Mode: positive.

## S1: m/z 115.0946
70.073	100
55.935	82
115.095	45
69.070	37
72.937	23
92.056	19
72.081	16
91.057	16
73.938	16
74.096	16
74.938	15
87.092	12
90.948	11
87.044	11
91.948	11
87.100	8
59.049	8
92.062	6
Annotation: Ion formula probably C6H12NO+. What was isolated is the M+1 isotope of that ion. It comes off at 570 s.

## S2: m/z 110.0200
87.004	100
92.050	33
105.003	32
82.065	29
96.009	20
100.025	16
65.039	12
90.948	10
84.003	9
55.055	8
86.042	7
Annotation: Reads as magnesium adduct ion (MgC2H4N3O+). This scan alone may not settle the call. It comes off at 558 s.

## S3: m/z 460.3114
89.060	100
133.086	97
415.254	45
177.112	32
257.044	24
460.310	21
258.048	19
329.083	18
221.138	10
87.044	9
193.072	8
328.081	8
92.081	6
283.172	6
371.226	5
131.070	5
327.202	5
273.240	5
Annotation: Tentatively PEG-10EO, CCOCCOCCOCCOCCOCCOCCOCCOCCOCCO (C20H42O10, [M+NH4]+). Likely class: Organooxygen compounds. It comes off at 559 s.
Ranked candidates for C20H42O10 [M+NH4]+: 52% PEG-10EO, CCOCCOCCOCCOCCOCCOCCOCCOCCOCCO; 48% other
Peak formulas, by exact mass: m/z 87.044 C4H7O2+; m/z 89.060 C4H9O2+; m/z 131.070 C6H11O3+; m/z 133.086 C6H13O3+; m/z 177.112 C8H17O4+; m/z 221.138 C10H21O5+; m/z 327.202 C14H31O8+ (loss of C6H15NO2); m/z 415.254 C18H39O10+ (loss of C2H7N); m/z 460.310 C20H46NO10+ precursor

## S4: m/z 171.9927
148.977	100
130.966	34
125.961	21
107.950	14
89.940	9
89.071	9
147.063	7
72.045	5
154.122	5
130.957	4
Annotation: Reads as inorganic or metal-containing ion. It comes off at 568 s.

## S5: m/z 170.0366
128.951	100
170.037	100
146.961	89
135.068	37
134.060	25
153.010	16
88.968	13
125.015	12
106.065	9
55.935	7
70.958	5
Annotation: Reads as inorganic or metal-containing ion. This scan alone may not settle the call. It comes off at 573 s.

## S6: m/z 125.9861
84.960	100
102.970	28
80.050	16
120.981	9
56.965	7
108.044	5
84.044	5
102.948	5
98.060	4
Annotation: Reads as calcium adduct ion (CaC3H4NO2+). It comes off at 557 s.

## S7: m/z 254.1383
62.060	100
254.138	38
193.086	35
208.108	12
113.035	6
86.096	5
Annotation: Likely formula C13H19NO4 ([M+H]+, ion C13H20NO4+). It comes off at 569 s.
Ranked candidates for C13H19NO4 [M+H]+: 11% 3-(3,4-dimethoxyphenyl)-N-(2-hydroxyethyl)propanamide, COc1ccc(CCC(=O)NCCO)cc1OC; 3% COc1cc(CCCC(=O)NCCO)ccc1O (in silico); 3% CC(C)Cc1cc(O)c(O)c(C(=O)NCCO)c1 (in silico); 83% other
Peak formulas, by exact mass: m/z 62.060 C2H8NO+ (loss of C11H12O3); m/z 86.096 C5H12N+ (loss of C8H8O4); m/z 193.086 C11H13O3+ (loss of C2H7NO); m/z 254.138 C13H20NO4+ precursor

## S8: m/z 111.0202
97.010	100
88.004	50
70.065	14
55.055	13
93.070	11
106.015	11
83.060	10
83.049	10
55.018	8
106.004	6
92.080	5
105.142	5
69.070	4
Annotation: Small ions: 55.018 C3H3O+. No formula scored well. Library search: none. It comes off at 557 s.

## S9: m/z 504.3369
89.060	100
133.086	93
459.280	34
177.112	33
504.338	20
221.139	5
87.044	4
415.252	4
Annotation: Tentatively CCOCCOCCOCCOCCOCCOCCOCCOCCOCCOCCO (C22H46O11, [M+NH4]+). Likely class: Organooxygen compounds. It comes off at 571 s.
Ranked candidates for C22H46O11 [M+NH4]+: 64% CCOCCOCCOCCOCCOCCOCCOCCOCCOCCOCCO; 3% OCCOCCOCCOCCOCCCCOCCOCCOCCOCCOCCO; 33% other
Peak formulas, by exact mass: m/z 87.044 C4H7O2+; m/z 89.060 C4H9O2+; m/z 133.086 C6H13O3+; m/z 177.112 C8H17O4+; m/z 221.139 C10H21O5+; m/z 459.280 C20H43O11+ (loss of C2H7N); m/z 504.338 C22H50NO11+ precursor

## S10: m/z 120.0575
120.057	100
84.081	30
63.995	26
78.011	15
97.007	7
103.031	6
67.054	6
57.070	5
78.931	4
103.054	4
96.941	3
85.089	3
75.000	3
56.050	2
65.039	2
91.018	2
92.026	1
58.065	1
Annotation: Likely formula C5H10ClN ([M+H]+, ion C5H11ClN+). It comes off at 565 s.
Ranked candidates for C5H10ClN [M+H]+: 25% 3-methylbutanimidoyl chloride, CC(C)CC(=N)Cl; 17% 2-methylbutanimidoyl chloride, CCC(C)C(=N)Cl; 11% 1-chloropent-1-en-1-amine, CCCC=C(N)Cl; 4% 2,2-dimethylpropanimidoyl chloride, CC(C)(C)C(=N)Cl; 43% other
Peak formulas, by exact mass: m/z 56.050 C3H6N+ (loss of C2H5Cl); m/z 57.070 C4H9+ (loss of CH2ClN); m/z 58.065 C3H8N+ (loss of C2H3Cl); m/z 63.995 CH3ClN+ (loss of C4H8); m/z 75.000 C3H4Cl+ (loss of C2H7N); m/z 78.011 C2H5ClN+ (loss of C3H6); m/z 84.081 C5H10N+ (loss of HCl); m/z 92.026 C3H7ClN+ (loss of C2H4); m/z 103.031 C5H8Cl+ (loss of NH3); m/z 120.057 C5H11ClN+ precursor

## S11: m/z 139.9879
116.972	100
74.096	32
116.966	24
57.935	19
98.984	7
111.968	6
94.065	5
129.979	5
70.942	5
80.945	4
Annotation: Reads as inorganic or metal-containing ion. It comes off at 569 s.

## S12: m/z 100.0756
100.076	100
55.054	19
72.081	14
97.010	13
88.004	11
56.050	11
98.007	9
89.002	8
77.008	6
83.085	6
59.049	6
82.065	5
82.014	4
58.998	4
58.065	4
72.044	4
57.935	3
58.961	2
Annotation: Composition C5H10NO+; not identified further. It comes off at 570 s.

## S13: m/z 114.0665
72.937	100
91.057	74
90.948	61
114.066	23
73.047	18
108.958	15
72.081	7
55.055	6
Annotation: Ion formula probably C4H8N3O+. The call may need more than this one scan. Some main peaks are unassigned, so the spectrum may be mixed. It comes off at 563 s.

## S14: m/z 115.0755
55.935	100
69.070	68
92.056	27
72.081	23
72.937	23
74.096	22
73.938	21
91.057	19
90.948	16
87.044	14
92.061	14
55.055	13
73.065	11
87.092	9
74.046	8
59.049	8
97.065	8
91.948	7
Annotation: Likely formula C6H10O2 ([M+H]+, ion C6H11O2+). Some main peaks are unassigned, so the spectrum may be mixed. It comes off at 559 s.

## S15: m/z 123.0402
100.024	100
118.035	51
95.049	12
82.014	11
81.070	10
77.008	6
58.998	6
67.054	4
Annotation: Reads as magnesium adduct ion (MgC4H7N2O+). It comes off at 558 s.

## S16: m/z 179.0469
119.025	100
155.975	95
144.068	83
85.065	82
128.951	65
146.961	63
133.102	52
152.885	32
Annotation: Ion formula probably C8H12KO2+. Another ion of the same compound would help confirm this. It comes off at 562 s.

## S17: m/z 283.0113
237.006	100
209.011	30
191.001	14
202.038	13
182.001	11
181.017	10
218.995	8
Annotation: Ion formula probably C11H8ClN2O5+. It comes off at 557 s.
Peak formulas, by exact mass: m/z 181.017 C8H6ClN2O+ (loss of C3H2O4); m/z 182.001 C8H5ClNO2+ (loss of C3H3NO3); m/z 191.001 C9H4ClN2O+ (loss of C2H4O4); m/z 202.038 C10H6N2O3+•; m/z 209.011 C9H6ClN2O2+ (loss of C2H2O3); m/z 237.006 C10H6ClN2O3+ (loss of CH2O2)

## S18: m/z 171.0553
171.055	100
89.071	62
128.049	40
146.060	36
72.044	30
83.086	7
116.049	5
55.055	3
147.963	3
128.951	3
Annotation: Neutral losses: HNCO to 128.049. Small ions: 128.049 C9H6N+, 116.049 C8H6N+, 83.086 C6H11+. No formula scored well. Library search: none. It comes off at 565 s.

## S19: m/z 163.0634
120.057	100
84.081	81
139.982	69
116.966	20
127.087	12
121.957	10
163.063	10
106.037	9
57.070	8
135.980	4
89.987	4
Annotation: Neutral losses: HCl to 127.087, HNCO to 120.057. Small ions: 127.087 C6H11N2O+, 84.081 C5H10N+, 57.070 C4H9+. No formula scored well. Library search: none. It comes off at 563 s.

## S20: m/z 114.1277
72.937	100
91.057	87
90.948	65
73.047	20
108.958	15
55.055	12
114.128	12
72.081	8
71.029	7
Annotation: Composition C7H16N+; not identified further. Some main peaks are unassigned, so the spectrum may be mixed. It comes off at 562 s.

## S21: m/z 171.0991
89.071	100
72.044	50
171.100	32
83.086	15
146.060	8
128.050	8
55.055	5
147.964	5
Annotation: No formula scored well. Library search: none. It comes off at 571 s.

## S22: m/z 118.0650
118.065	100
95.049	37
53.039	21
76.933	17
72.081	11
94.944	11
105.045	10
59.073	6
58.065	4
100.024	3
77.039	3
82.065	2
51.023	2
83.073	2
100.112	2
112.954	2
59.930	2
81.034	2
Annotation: Composition C8H8N+; not identified further. It comes off at 560 s.

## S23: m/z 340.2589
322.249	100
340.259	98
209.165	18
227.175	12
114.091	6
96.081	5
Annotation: [M+H]+ of C18H33N3O3, probably O=C1CCCCCNC(=O)CCCCCNC(=O)CCCCCN1. Likely class: Lactams. It comes off at 557 s.
Ranked candidates for C18H33N3O3 [M+H]+: 74% O=C1CCCCCNC(=O)CCCCCNC(=O)CCCCCN1; 26% other
Peak formulas, by exact mass: m/z 96.081 C6H10N+; m/z 114.091 C6H12NO+; m/z 209.165 C12H21N2O+ (loss of C6H13NO2); m/z 227.175 C12H23N2O2+ (loss of C6H11NO); m/z 322.249 C18H32N3O2+ (loss of H2O); m/z 340.259 C18H34N3O3+ precursor

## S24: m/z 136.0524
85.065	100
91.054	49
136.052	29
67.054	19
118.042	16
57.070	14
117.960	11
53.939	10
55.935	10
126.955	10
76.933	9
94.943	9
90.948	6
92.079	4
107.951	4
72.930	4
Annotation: Neutral losses: H2O to 118.042. Small ions: 91.054 C7H7+, 85.065 C5H9O+, 67.054 C5H7+, 57.070 C4H9+. No formula scored well. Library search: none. It comes off at 558 s.

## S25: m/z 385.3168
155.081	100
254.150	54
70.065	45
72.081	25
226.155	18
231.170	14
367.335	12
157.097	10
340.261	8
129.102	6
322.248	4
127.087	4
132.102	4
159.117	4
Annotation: Small ions: 157.097 C7H13N2O2+, 155.081 C7H11N2O2+, 129.102 C6H13N2O+, 72.081 C4H10N+, 70.065 C4H8N+. Formula candidates: C20H41N4O3+ (70% of fragment height). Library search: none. It comes off at 559 s.

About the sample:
Organism: Homo sapiens
Sample: method: LC-MS/MS positive, data-dependent MS2 setting IE1; material: plasma
Dataset: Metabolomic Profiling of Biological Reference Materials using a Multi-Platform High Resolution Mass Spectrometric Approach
